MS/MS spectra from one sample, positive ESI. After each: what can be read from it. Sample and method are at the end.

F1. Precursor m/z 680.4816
439.2049 41 C26H32O4P+
495.2658 180 C30H40O4P+ (loss of C12H27N)
551.3279 230 C34H48O4P+ (loss of C8H19N)
607.3904 324 C38H56O4P+ (loss of C4H11N)
663.4526 999 C42H64O4P+ (loss of NH3)
680.4782 207 precursor
Call: [M+NH4]+ of C42H63O4P, probably Tris(2,4-di-tert-butylphenyl)phosphate, CC(C)(C)c1ccc(OP(=O)(Oc2ccc(C(C)(C)C)cc2C(C)(C)C)Oc2ccc(C(C)(C)C)cc2C(C)(C)C)c(C(C)(C)C)c1. Class: Organic phosphoric acids and derivatives. Retention time: 907 s.
Chance of each structure for C42H63O4P [M+NH4]+: Tris(2,4-di-tert-butylphenyl)phosphate, CC(C)(C)c1ccc(OP(=O)(Oc2ccc(C(C)(C)C)cc2C(C)(C)C)Oc2ccc(C(C)(C)C)cc2C(C)(C)C)c(C(C)(C)C)c1, p=0.73; tris(3,5-ditert-butylphenyl) phosphate, CC(C)(C)c1cc(OP(=O)(Oc2cc(C(C)(C)C)cc(C(C)(C)C)c2)Oc2cc(C(C)(C)C)cc(C(C)(C)C)c2)cc(C(C)(C)C)c1, p=0.04; something else, p=0.23

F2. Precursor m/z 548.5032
102.1275 69
107.0492 155 C7H7O+
149.0594 426 C9H9O2+
163.1117 69 C11H15O+
167.0697 246 C9H11O3+
317.1058 55
419.3514 748 C27H47O3+ (loss of C8H19N)
451.3616 61
468.3886 95
475.4128 999 C31H55O3+ (loss of C4H11N)
489.2469 121
531.4037 236
531.4755 145 C35H63O3+ (loss of NH3)
548.5042 716 precursor
Call: Likely Irganox 1076, CCCCCCCCCCCCCCCCCCOC(=O)CCc1cc(C(C)(C)C)c(O)c(C(C)(C)C)c1 or a close isomer (C35H62O3, [M+NH4]+). Class: Fatty Acyls. Retention time: 814 s.
Chance of each structure for C35H62O3 [M+NH4]+: Irganox 1076, CCCCCCCCCCCCCCCCCCOC(=O)CCc1cc(C(C)(C)C)c(O)c(C(C)(C)C)c1, p=0.38; octadecyl 3-(2,3-ditert-butyl-4-hydroxyphenyl)propanoate, CCCCCCCCCCCCCCCCCCOC(=O)CCc1ccc(O)c(C(C)(C)C)c1C(C)(C)C, p=0.03; something else, p=0.59

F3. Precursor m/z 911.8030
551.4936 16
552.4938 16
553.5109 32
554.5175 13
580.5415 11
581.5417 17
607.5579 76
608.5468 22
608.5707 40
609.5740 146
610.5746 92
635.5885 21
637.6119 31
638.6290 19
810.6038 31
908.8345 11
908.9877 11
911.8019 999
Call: The ion is C57H108NaO6+. This ion alone may not settle the call. Retention time: 676 s.

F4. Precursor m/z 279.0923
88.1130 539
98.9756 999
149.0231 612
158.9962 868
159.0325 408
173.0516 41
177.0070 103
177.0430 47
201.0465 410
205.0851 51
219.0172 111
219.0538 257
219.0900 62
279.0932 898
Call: The ion is C18H16OP+. Much of the strong signal is not assigned to this ion. Retention time: 1071 s.

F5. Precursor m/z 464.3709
71.0853 58 C5H11+
74.0965 859 C4H12N+
88.1124 322 C5H14N+
102.1362 104
147.0672 83
149.0369 293
167.0338 44 C8H7O4+
343.0218 127
447.3280 145
447.3570 290
464.3742 999 precursor
Call: Tentative composition C28H50NO4+. This scan alone may not settle the call. Retention time: 675 s.

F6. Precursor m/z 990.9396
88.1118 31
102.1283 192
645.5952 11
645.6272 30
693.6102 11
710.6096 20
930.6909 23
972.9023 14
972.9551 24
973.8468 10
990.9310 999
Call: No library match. No confident formula. Fragments with one fitting formula: 102.1283 C6H16N+, 88.1118 C5H14N+. Retention time: 666 s.

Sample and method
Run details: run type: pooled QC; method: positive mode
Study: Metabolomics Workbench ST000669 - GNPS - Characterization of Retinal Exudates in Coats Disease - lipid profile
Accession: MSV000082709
